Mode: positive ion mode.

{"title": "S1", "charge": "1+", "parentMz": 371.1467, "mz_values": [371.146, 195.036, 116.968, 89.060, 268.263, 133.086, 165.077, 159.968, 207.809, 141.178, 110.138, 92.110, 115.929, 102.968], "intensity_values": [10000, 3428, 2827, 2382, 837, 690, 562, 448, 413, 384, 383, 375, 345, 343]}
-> Low-mass fragments fit 133.086 C6H13O3+, 89.060 C4H9O2+. Commonly read as 133.086 (polyethylene glycol unit), 89.060 (polyethylene glycol unit), though other structures fit. Eluted at 44.3 min.

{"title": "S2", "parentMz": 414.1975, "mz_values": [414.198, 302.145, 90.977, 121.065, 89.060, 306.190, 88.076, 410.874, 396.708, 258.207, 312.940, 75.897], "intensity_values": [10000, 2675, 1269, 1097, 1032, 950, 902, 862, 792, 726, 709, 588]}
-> Low-mass fragments fit 121.065 C8H9O+, 89.060 C4H9O2+, 88.076 C4H10NO+. Commonly read as 89.060 (polyethylene glycol unit), though other structures fit. Eluted at 43.2 min.

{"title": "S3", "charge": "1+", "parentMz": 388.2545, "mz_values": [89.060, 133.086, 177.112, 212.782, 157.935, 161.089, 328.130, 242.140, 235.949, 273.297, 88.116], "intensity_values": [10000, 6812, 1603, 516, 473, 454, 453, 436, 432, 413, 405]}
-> Likely Octaethylene glycol, OCCOCCOCCOCCOCCOCCOCCOCCO (C16H34O9, [M+NH4]+). Class: Organooxygen compounds. (p = 0.90). Eluted at 44.5 min.
Annotated peaks: 177.112 = C8H17O4+ (*CCOCCOCCOCCO); 133.086 = C6H13O3+ (*CCOCCOCCO); 89.060 = C4H9O2+ (*CCOCCO)
Candidates for C16H34O9 [M+NH4]+, with the chance of each: Octaethylene glycol, OCCOCCOCCOCCOCCOCCOCCOCCO 0.90; none of these 0.10

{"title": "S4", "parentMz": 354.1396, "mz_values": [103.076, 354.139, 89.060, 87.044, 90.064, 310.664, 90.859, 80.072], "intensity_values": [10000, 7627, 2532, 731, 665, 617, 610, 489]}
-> Low-mass fragments fit 103.076 C5H11O2+, 89.060 C4H9O2+, 87.044 C4H7O2+. Commonly read as 89.060 (polyethylene glycol unit), though other structures fit. Formula candidates: C13H24NO10+ (65% of fragment height). Eluted at 44.3 min.

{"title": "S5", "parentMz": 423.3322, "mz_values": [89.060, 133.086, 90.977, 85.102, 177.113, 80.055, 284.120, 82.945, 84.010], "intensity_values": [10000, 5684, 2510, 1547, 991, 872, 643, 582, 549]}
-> [M+H]+ of C22H46O7; a weak lead is CCCCCCCCCCOCCOCCOCCOCCOCCOCCO or something close to it. (p = 0.52). Eluted at 43.2 min.
Annotated peaks: 177.113 = C8H17O4+; 133.086 = C6H13O3+; 89.060 = C4H9O2+; 85.102 = C6H13+
Candidates for C22H46O7 [M+H]+, with the chance of each: CCCCCCCCCCOCCOCCOCCOCCOCCOCCO 0.38; none of these 0.62

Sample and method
Sample origin: Homo sapiens
Instrument: Exactive (Thermo Scientific)
Strain: HepG2
Extract: chloroform/methanol
Treatment: untreated control
Material: hepatoma cells
Dataset: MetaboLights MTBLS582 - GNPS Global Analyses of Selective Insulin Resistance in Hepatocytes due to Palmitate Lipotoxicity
